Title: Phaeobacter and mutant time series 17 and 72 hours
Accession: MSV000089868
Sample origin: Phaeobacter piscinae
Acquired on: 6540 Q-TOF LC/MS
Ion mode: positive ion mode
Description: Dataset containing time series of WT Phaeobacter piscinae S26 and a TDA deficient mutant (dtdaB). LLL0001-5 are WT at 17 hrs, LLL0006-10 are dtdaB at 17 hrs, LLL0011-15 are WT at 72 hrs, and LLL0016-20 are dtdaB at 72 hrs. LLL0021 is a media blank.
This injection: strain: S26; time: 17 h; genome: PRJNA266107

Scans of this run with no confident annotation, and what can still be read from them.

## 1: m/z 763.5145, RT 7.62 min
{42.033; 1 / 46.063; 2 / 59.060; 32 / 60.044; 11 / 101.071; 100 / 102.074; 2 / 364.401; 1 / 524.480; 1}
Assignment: Fragments with one fitting formula: 101.071 C4H9N2O+, 60.044 C2H6NO+, 59.060 C2H7N2+. Formula: undetermined. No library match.

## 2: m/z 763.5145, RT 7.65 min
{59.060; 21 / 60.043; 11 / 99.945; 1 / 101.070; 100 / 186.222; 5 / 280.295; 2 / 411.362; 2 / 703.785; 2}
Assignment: Fragments with one fitting formula: 101.070 C4H9N2O+, 59.060 C2H7N2+. Formula: undetermined. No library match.

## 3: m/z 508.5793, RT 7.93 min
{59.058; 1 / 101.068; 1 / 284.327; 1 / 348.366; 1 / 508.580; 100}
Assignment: Tentative composition C35H74N+.
